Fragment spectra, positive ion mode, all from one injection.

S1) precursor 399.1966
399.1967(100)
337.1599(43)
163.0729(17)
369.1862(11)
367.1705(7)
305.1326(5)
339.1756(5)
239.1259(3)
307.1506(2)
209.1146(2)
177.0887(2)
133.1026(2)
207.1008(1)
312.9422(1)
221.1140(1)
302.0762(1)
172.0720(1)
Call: Likely COCN(CO)c1nc(N(COC)COC)nc(N(COC)COC)n1 (C14H28N6O6, [M+Na]+). Likely class: Organonitrogen compounds. (p = 0.79). Elutes at 3.2 min.
Ranked candidates for C14H28N6O6 [M+Na]+: COCN(CO)c1nc(N(COC)COC)nc(N(COC)COC)n1 (79%); COCN(COC)c1nc(N(COC)COC)nc(N(COC)OC)n1 (6%); not listed (15%)
Peak formulas, by exact mass: 399.1967 precursor; 369.1862 C13H26N6NaO5+ (CH2O lost); 367.1705 C13H24N6NaO5+ (CH4O lost); 339.1756 C12H24N6NaO4+ (C2H4O2 lost); 337.1599 C12H22N6NaO4+ (C2H6O2 lost)

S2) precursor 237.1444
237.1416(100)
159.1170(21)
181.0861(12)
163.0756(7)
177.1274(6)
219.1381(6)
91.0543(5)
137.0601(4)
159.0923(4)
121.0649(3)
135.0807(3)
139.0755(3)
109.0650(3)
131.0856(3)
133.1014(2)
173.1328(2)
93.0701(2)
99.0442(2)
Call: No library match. No formula scored well. Low-mass fragments fit 99.0442 C5H7O2+. Elutes at 3.2 min.

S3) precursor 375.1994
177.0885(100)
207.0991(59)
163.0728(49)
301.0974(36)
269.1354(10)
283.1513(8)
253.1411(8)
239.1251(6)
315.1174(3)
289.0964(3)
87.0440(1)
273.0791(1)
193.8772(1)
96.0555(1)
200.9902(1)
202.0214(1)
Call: Likely formula C14H26N6O6 ([M+H]+, ion C14H27N6O6+). (p = 0.75). Elutes at 3.2 min.
Ranked candidates for C14H26N6O6 [M+H]+: COCN(CO)c1nc(N(COC)COC)nc(N(COC)C(C)=O)n1 (12%); COCN(C=O)c1nc(N(COC)COC)nc(N(COC)COC)n1 (6%); not listed (82%)
Peak formulas, by exact mass: 283.1513 C11H19N6O3+ (C3H8O3 lost); 269.1354 C10H17N6O3+; 253.1411 C10H17N6O2+; 177.0885 C7H9N6+; 163.0728 C6H7N6+

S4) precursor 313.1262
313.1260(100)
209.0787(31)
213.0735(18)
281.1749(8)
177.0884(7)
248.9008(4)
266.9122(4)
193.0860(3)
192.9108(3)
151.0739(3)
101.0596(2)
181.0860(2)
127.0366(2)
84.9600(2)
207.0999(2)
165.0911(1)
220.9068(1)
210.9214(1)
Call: Likely formula C13H22O7 ([M+Na]+, ion C13H22NaO7+). (p = 0.79). Elutes at 3.2 min.
Ranked candidates for C13H22O7 [M+Na]+: COC(=O)CC(C)OC(=O)CC(C)OC(=O)CC(C)O (39%); not listed (61%)
Peak formulas, by exact mass: 313.1260 precursor; 213.0735 C8H14NaO5+; 209.0787 C9H14NaO4+; 207.0999 C10H16NaO3+; 193.0860 C11H13O3+; 181.0860 C10H13O3+; 177.0884 C9H14NaO2+; 165.0911 C10H13O2+; 151.0739 C7H12NaO2+; 127.0366 C4H8NaO3+; 101.0596 C5H9O2+

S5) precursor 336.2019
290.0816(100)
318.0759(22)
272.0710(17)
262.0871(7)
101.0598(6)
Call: Composition C15H30NO7+; not identified further. This scan alone may not settle the call. Some main peaks are unassigned, so the spectrum may be mixed. Elutes at 3.2 min.

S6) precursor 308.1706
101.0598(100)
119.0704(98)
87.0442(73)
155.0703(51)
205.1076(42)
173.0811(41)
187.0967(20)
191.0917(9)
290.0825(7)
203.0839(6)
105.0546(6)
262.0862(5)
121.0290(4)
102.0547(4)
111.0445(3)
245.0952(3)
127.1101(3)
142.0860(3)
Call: [M+NH4]+ of C13H22O7; best candidate, uncertain: COC(=O)CC(C)OC(=O)CC(C)OC(=O)CC(C)O. Likely class: Carboxylic acids and derivatives. (p = 0.51). Elutes at 3.2 min.
Ranked candidates for C13H22O7 [M+NH4]+: COC(=O)CC(C)OC(=O)CC(C)OC(=O)CC(C)O (51%); not listed (49%)
Peak formulas, by exact mass: 205.1076 C9H17O5+; 191.0917 C8H15O5+; 187.0967 C9H15O4+; 173.0811 C8H13O4+; 155.0703 C8H11O3+; 121.0290 C7H5O2+; 119.0704 C5H11O3+; 105.0546 C4H9O3+; 101.0598 C5H9O2+; 87.0442 C4H7O2+

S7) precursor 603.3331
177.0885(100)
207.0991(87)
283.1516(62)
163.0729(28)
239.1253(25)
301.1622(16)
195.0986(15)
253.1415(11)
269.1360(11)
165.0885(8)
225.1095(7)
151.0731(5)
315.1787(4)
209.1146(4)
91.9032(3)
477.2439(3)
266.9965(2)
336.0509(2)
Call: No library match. No formula scored well. Elutes at 3.4 min.

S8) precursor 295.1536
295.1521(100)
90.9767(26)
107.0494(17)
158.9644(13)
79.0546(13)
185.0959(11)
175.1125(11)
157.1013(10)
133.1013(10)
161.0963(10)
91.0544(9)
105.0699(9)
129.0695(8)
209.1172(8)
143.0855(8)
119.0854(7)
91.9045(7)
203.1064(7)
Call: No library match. No formula scored well. Losses from the precursor: C6H10O5 to 133.1013. Low-mass fragments fit 157.1013 C12H13+, 143.0855 C11H11+, 133.1013 C10H13+, 129.0695 C10H9+, 119.0854 C9H11+, 107.0494 C7H7O+, 105.0699 C8H9+, 91.0544 C7H7+, 79.0546 C6H7+. Elutes at 3.4 min.

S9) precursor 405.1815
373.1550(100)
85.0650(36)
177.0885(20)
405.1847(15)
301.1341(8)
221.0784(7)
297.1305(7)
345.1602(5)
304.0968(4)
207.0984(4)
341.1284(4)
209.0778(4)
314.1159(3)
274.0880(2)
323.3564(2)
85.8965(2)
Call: Tentative composition C24H25N2O4+. (p = 0.65). Elutes at 3.4 min.
Peak formulas, by exact mass: 405.1847 precursor; 373.1550 C23H21N2O3+ (CH4O lost); 345.1602 C22H21N2O2+ (C2H4O2 lost); 304.0968 C19H14NO3+; 301.1341 C20H17N2O+; 85.0650 C5H9O+

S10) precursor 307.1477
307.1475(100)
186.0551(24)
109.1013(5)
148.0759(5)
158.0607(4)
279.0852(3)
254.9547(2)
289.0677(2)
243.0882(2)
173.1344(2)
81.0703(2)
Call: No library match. Tentative formulas, best first: C16H23N2O2S+ (score 0.74, explains 63%). If right, neutral C16H22N2O2S, [M+H]+. Assuming C16H23N2O2S+: main product ions: 186.0551 C11H8NO2+, 158.0607 C10H8NO+, 148.0759 C9H10NO+, 109.1013 C8H13+, 81.0703 C6H9+. Elutes at 3.4 min.

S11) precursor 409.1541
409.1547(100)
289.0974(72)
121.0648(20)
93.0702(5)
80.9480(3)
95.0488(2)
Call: Tentative composition C26H21N2O3+. (p = 0.74). Elutes at 3.5 min.
Peak formulas, by exact mass: 409.1547 precursor; 289.0974 C18H13N2O2+; 121.0648 C8H9O+; 93.0702 C7H9+

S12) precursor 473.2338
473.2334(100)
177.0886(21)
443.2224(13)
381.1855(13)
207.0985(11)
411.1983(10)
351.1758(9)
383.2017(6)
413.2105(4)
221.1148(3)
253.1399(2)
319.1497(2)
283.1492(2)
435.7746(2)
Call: Tentative composition C17H34N6NaO8+. (p = 0.67). Elutes at 3.7 min.
Peak formulas, by exact mass: 473.2334 precursor; 443.2224 C16H32N6NaO7+ (CH2O lost); 383.2017 C14H28N6NaO5+ (C3H6O3 lost); 381.1855 C14H26N6NaO5+ (C3H8O3 lost); 319.1497 C13H23N2O7+; 253.1399 C9H21N2O6+

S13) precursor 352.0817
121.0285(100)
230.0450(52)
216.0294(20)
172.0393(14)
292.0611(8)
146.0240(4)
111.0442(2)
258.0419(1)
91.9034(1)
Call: Likely formula C19H13NO6 ([M+H]+, ion C19H14NO6+). (p = 0.85). Elutes at 3.7 min.
Peak formulas, by exact mass: 292.0611 C17H10NO4+ (C2H4O2 lost); 230.0450 C12H8NO4+; 216.0294 C11H6NO4+; 172.0393 C10H6NO2+; 121.0285 C7H5O2+

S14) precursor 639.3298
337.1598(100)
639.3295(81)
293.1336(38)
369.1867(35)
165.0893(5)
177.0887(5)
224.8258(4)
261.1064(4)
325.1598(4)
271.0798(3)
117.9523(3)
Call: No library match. Tentative formulas, best first: C38H48NaO7+ (score 0.17, explains 84%). Elutes at 3.7 min.

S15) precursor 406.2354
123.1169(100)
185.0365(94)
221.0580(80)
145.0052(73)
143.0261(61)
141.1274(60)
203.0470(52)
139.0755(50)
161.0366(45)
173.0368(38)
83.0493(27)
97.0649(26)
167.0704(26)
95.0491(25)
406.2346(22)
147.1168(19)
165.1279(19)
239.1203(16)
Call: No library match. Tentative formulas, best first: C19H37NO6P+ (score 0.18, explains 97%). Low-mass fragments fit 165.1279 C11H17O+, 147.1168 C11H15+, 141.1274 C9H17O+, 123.1169 C9H15+, 97.0649 C6H9O+, 95.0491 C6H7O+, 83.0493 C5H7O+. Elutes at 3.7 min.

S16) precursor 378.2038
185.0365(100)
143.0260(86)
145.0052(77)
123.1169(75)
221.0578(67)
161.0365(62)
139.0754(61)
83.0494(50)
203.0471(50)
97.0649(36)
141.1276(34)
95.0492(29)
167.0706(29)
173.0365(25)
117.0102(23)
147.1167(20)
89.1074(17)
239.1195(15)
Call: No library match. Tentative formulas, best first: C17H33NO6P+ (score 0.09, explains 94%). Low-mass fragments fit 147.1167 C11H15+, 141.1276 C9H17O+, 123.1169 C9H15+, 97.0649 C6H9O+, 95.0492 C6H7O+, 89.1074 C4H13N2+, 83.0494 C5H7O+. Elutes at 3.8 min.

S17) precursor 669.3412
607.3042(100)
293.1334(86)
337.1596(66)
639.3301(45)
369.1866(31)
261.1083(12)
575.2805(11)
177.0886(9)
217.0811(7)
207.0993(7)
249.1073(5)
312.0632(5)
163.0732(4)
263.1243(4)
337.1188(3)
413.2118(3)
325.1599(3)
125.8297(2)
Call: Tentative composition C24H46N12NaO9+. (p = 0.68). Elutes at 3.8 min.
Ranked candidates for C24H46N12O9 [M+Na]+: COCN(COC)c1nc(NCOCNc2nc(N(COC)COC)nc(N(COC)COC)n2)nc(N(COC)COC)n1 (18%); not listed (82%)
Peak formulas, by exact mass: 639.3301 C23H44N12NaO8+ (CH2O lost); 607.3042 C22H40N12NaO7+ (C2H6O2 lost); 249.1073 C8H14N6NaO2+; 217.0811 C7H10N6NaO+

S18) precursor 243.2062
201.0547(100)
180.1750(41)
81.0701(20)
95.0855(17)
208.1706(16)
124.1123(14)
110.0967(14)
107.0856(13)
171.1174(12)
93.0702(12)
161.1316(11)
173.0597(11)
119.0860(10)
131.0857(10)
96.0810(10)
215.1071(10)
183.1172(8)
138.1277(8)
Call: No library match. No formula scored well. Low-mass fragments fit 138.1277 C9H16N+, 124.1123 C8H14N+, 110.0967 C7H12N+, 96.0810 C6H10N+, 95.0855 C7H11+, 81.0701 C6H9+. Elutes at 3.8 min.

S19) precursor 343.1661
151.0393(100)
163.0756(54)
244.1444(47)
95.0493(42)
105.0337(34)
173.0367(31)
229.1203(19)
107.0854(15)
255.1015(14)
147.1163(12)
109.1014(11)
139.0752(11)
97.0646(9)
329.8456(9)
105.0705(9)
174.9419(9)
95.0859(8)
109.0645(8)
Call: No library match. No formula scored well. Low-mass fragments fit 109.1014 C8H13+, 107.0854 C8H11+, 105.0705 C8H9+, 95.0859 C7H11+, 95.0493 C6H7O+. Elutes at 3.8 min.

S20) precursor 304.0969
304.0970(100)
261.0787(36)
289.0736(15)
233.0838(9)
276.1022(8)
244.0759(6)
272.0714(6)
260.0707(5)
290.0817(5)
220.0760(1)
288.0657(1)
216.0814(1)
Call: Likely formula C19H13NO3 ([M+H]+, ion C19H14NO3+). (p = 0.86). Elutes at 3.9 min.
Ranked candidates for C19H13NO3 [M+H]+: 8-(1H-indol-3-yl)-2-methoxynaphthalene-1,4-dione, COC1=CC(=O)c2cccc(-c3c[nH]c4ccccc34)c2C1=O (30%); not listed (70%)
Peak formulas, by exact mass: 304.0970 precursor; 290.0817 C18H12NO3+ (CH2 lost); 289.0736 C18H11NO3+•; 276.1022 C18H14NO2+ (CO lost); 272.0714 C18H10NO2+ (CH4O lost); 261.0787 C17H11NO2+•; 260.0707 C17H10NO2+ (C2H4O lost); 244.0759 C17H10NO+ (C2H4O2 lost); 233.0838 C16H11NO+•

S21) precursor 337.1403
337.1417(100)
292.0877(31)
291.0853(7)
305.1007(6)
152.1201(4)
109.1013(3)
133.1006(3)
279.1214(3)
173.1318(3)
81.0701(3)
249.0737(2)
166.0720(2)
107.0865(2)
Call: Composition C19H22NaO4+; not identified further. Another ion of the same compound would help confirm this. Elutes at 3.9 min.

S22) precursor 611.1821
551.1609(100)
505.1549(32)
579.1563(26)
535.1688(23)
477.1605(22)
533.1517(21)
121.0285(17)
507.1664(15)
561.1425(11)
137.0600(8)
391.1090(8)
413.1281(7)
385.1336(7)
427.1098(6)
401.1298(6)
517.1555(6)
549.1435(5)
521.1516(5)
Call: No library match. No formula scored well. Losses from the precursor: CH4O to 579.1563, C2H4O2 to 551.1609. Elutes at 3.9 min.

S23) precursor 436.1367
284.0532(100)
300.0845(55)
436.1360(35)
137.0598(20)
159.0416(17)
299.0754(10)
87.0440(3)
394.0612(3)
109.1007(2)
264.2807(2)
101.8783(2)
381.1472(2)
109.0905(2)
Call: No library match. Tentative formulas, best first: C17H27NO10P+ (score 0.26, explains 81%). Elutes at 3.9 min.

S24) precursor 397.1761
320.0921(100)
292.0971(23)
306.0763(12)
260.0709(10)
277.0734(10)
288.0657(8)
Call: Tentative composition C22H25N2O5+. (p = 0.78). Elutes at 4.0 min.
Peak formulas, by exact mass: 320.0921 C19H14NO4+ (C3H11NO lost); 292.0971 C18H14NO3+

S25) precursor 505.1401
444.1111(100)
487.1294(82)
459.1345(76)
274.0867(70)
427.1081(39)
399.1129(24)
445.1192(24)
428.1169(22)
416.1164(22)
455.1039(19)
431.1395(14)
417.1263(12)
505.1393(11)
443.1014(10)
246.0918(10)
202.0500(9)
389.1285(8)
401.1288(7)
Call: Likely formula C30H20N2O6 ([M+H]+, ion C30H21N2O6+). (p = 0.80). Elutes at 4.1 min.
Peak formulas, by exact mass: 505.1393 precursor; 487.1294 C30H19N2O5+ (H2O lost); 459.1345 C29H19N2O4+ (CH2O2 lost); 455.1039 C29H15N2O4+ (CH6O2 lost); 445.1192 C28H17N2O4+ (C2H4O2 lost); 444.1111 C28H16N2O4+•; 443.1014 C28H15N2O4+ (C2H6O2 lost); 431.1395 C28H19N2O3+ (C2H2O3 lost); 428.1169 C28H16N2O3+•; 427.1081 C28H15N2O3+ (C2H6O3 lost); 416.1164 C27H16N2O3+•; 401.1288 C27H17N2O2+; 399.1129 C27H15N2O2+; 389.1285 C26H17N2O2+; 274.0867 C18H12NO2+; 246.0918 C17H12NO+; 202.0500 C11H8NO3+

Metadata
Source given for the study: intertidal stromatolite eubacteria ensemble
Instrument: Q Exactive
Preparation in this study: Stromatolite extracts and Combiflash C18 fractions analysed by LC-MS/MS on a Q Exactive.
Setting: intertidal pool
Data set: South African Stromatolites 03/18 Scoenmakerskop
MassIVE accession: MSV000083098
